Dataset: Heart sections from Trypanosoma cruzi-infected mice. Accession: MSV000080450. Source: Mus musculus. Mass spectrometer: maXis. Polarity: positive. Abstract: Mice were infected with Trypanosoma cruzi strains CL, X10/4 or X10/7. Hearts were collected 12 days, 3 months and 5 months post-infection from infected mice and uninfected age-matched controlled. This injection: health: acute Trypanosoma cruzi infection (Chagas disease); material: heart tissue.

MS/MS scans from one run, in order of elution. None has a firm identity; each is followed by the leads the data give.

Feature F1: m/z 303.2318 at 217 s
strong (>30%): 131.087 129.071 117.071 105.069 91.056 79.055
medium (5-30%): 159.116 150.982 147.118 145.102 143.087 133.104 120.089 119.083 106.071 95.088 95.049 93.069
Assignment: The ion is C20H31O2+. Some main peaks are unassigned, so the spectrum may be mixed.

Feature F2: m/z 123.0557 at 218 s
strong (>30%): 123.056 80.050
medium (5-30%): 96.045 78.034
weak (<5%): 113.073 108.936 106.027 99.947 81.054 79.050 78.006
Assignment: Likely Nicotinamide, NC(=O)c1cccnc1 (C6H6N2O, [M+H]+). Likely class: Pyridines and derivatives. Confidence 0.89.
Peaks:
123.056 C6H7N2O+ (precursor)
96.045 C5H6NO+ (loss of HCN)
80.050 C5H6N+ (loss of HNCO)
78.034 C5H4N+ (loss of CH3NO)
Candidates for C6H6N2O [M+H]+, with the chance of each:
89% Nicotinamide, NC(=O)c1cccnc1
11% none of these

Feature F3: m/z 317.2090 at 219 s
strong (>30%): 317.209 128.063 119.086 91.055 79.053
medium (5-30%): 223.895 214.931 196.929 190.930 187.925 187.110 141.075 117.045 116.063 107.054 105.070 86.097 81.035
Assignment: By mass alone: 119.086 C9H11+, 105.070 C8H9+, 91.055 C7H7+, 86.097 C5H12N+, 81.035 C5H5O+.

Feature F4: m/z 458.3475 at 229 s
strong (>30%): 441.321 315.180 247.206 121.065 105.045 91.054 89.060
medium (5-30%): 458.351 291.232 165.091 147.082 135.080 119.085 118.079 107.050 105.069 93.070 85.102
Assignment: Tentatively CCCCCCCCCc1ccc(OCCOCCOCCOCCOCCO)cc1 or a related isomer (C25H44O6, [M+NH4]+). Likely class: Benzene and substituted derivatives. Confidence 0.51.
Peaks:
458.351 C25H48NO6+ (precursor)
441.321 C25H45O6+ (loss of NH3)
315.180 C16H27O6+ (loss of C9H21N)
247.206 C17H27O+
165.091 C10H13O2+
147.082 C10H11O+
135.080 C9H11O+
121.065 C8H9O+
119.085 C9H11+
107.050 C7H7O+
105.069 C8H9+
93.070 C7H9+
91.054 C7H7+
85.102 C6H13+
Candidates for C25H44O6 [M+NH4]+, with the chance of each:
28% CCCCCCC(C)(C)c1ccc(OCCOCCOCCOCCOCCO)cc1
14% CCCCCCCCCc1ccc(OCCOCCOCCOCCOCCO)cc1
58% none of these

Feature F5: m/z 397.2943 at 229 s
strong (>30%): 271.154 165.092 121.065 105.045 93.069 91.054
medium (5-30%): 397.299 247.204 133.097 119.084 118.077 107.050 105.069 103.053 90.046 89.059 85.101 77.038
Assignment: Ion formula probably C23H41O5+. This ion alone may not settle the call. Confidence 0.51.
Peaks:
271.154 C14H23O5+ (loss of C9H18)
247.204 C17H27O+ (loss of C6H14O4)
165.092 C10H13O2+
121.065 C8H9O+
119.084 C9H11+
105.069 C8H9+
103.053 C8H7+
93.069 C7H9+
91.054 C7H7+
85.101 C6H13+
77.038 C6H5+

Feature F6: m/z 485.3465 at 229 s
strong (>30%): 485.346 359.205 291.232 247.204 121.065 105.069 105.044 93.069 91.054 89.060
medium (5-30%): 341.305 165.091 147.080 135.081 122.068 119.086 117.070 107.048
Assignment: By mass alone: 119.086 C9H11+, 117.070 C9H9+, 89.060 C4H9O2+.

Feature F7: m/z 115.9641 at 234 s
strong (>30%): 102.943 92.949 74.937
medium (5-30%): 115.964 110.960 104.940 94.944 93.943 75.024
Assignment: Reads as inorganic or metal-containing ion. Confidence 0.80.

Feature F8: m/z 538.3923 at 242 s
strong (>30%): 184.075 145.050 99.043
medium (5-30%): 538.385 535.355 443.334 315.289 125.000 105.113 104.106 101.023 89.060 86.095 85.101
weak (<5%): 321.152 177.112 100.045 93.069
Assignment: Ion formula probably C27H57NO7P+. A better scan would help confirm this. Confidence 0.64.
Peaks:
538.385 C27H57NO7P+ (precursor)
315.289 C19H39O3+
184.075 C12H10NO+
145.050 C6H9O4+
125.000 C2H6O4P+
104.106 C5H14NO+
101.023 C4H5O3+
99.043 C5H7O2+
85.101 C6H13+

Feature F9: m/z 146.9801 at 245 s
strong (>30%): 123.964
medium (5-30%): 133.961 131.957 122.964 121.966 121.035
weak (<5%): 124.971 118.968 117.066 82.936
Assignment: Reads as inorganic or metal-containing ion. Confidence 0.80.

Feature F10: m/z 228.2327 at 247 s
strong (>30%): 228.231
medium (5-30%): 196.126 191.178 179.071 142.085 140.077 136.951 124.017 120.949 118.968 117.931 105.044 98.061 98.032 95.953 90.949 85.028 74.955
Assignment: Ion formula probably C14H30NO+. A better scan would help confirm this. Some main peaks are unassigned, so the spectrum may be mixed.

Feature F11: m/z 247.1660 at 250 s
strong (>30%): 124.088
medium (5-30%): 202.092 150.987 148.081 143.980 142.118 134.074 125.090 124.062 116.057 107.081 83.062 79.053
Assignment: The ion is C12H19N6+. A better scan would help confirm this. Confidence 0.92.
Peaks:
124.088 C6H10N3+ (loss of C6H9N3)
79.053 C6H7+ (loss of C6H12N6)

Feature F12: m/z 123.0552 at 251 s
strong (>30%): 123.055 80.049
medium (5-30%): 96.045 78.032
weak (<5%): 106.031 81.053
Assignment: Likely Nicotinamide, NC(=O)c1cccnc1 (C6H6N2O, [M+H]+). Likely class: Pyridines and derivatives. Confidence 0.90.
Peaks:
123.055 C6H7N2O+ (precursor)
96.045 C5H6NO+ (loss of HCN)
80.049 C5H6N+ (loss of HNCO)
78.032 C5H4N+ (loss of CH3NO)
Candidates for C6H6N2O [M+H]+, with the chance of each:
90% Nicotinamide, NC(=O)c1cccnc1
10% none of these

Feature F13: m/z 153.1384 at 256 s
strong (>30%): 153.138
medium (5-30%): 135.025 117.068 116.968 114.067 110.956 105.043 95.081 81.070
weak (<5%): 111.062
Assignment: Ion formula probably C9H17N2+.

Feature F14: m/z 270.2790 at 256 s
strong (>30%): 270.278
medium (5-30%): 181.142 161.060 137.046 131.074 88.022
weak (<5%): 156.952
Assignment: Ion formula probably C17H36NO+. A better scan would help confirm this.

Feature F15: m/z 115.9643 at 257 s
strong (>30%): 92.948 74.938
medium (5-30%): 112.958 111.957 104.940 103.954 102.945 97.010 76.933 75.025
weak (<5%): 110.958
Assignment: Reads as inorganic or metal-containing ion. Confidence 0.80.

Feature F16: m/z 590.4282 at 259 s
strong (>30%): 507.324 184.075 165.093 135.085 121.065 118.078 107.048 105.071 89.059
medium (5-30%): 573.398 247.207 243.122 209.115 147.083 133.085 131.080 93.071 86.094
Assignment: Mass differences fit NH3 to 573.398. By mass alone: 93.071 C7H9+, 89.059 C4H9O2+.

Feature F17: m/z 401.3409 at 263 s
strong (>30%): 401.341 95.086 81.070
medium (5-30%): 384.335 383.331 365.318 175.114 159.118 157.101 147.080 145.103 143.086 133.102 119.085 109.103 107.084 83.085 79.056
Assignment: Likely 7-Oxocholesterol, CC(C)CCCC(C)C1CCC2C3C(=O)C=C4CC(O)CCC4(C)C3CCC12C or a close isomer (C27H44O2, [M+H]+). Likely class: Steroids and steroid derivatives. Confidence 0.82.
Peaks:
401.341 C27H45O2+ (precursor)
383.331 C27H43O+ (loss of H2O)
365.318 C27H41+ (loss of 2 H2O)
159.118 C12H15+
157.101 C12H13+
147.080 C10H11O+
143.086 C11H11+
133.102 C10H13+
119.085 C9H11+
107.084 C8H11+
95.086 C7H11+
83.085 C6H11+
81.070 C6H9+
Candidates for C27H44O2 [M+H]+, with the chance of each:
44% 7-Oxocholesterol, CC(C)CCCC(C)C1CCC2C3C(=O)C=C4CC(O)CCC4(C)C3CCC12C
15% alfacalcidol, C=C1C(=CC=C2CCCC3(C)C2CCC3C(C)CCCC(C)C)CC(O)CC1O
7% CC(C)CCCC(C)C1CCC2C3C(C=O)=C4CC(O)CCC4(C)C3CCC12C
34% none of these

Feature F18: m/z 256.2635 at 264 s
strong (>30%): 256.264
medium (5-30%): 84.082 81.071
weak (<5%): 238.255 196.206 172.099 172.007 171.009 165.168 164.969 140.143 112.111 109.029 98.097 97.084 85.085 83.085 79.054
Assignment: Ion formula probably C16H34NO+. Confidence 0.78.
Peaks:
256.264 C16H34NO+ (precursor)
196.206 C13H26N+ (loss of C3H8O)
140.143 C9H18N+ (loss of C7H16O)
112.111 C7H14N+ (loss of C9H20O)
98.097 C6H12N+ (loss of C10H22O)
84.082 C5H10N+ (loss of C11H24O)
83.085 C6H11+ (loss of C10H23NO)
81.071 C6H9+ (loss of C10H25NO)
79.054 C6H7+ (loss of C10H27NO)

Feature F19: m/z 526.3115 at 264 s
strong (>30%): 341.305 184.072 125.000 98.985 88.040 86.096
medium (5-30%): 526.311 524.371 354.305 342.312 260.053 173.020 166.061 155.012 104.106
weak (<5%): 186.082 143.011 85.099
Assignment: Probably LPS 18:0, C24H48NO9P, as [M+H]+. Confidence 0.82.
Peaks:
526.311 C24H49NO9P+ (precursor)
341.305 C21H41O3+ (loss of C3H8NO6P)
184.072 C5H15NO4P+
173.020 C3H10O6P+
166.061 C5H13NO3P+
125.000 C2H6O4P+
104.106 C5H14NO+
98.985 H4O4P+
88.040 C3H6NO2+
86.096 C5H12N+
85.099 C6H13+

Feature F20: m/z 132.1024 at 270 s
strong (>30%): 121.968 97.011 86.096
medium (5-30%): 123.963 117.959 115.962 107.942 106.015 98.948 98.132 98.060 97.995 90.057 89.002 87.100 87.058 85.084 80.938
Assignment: C6H14NO2+; most likely C6H13NO2 as [M+H]+. No structure assigned. Some main peaks are unassigned, so the spectrum may be mixed.

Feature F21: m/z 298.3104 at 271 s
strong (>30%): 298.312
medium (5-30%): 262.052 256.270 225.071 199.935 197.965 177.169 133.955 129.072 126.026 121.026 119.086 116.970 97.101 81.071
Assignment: Ion formula probably C19H40NO+. A better scan would help confirm this.

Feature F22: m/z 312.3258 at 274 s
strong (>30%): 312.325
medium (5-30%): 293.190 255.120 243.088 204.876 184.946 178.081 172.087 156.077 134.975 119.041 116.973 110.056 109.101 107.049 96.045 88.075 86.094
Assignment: Ion formula probably C20H42NO+. A better scan would help confirm this.

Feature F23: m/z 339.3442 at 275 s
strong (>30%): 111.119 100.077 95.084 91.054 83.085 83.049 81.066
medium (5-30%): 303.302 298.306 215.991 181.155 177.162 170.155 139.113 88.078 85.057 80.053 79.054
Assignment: Ion formula probably C22H44NO+. The selected precursor is its M+1 isotope peak.

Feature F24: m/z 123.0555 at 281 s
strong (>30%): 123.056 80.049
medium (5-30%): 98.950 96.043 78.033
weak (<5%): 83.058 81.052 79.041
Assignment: Likely Nicotinamide, NC(=O)c1cccnc1 (C6H6N2O, [M+H]+). Likely class: Pyridines and derivatives. Confidence 0.89.
Peaks:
123.056 C6H7N2O+ (precursor)
96.043 C5H6NO+ (loss of HCN)
80.049 C5H6N+ (loss of HNCO)
78.033 C5H4N+ (loss of CH3NO)
Candidates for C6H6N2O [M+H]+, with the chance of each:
89% Nicotinamide, NC(=O)c1cccnc1
11% none of these

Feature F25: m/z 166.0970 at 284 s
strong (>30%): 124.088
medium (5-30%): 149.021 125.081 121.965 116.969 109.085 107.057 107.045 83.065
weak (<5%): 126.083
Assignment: The ion is C8H12N3O+. A better scan would help confirm this.
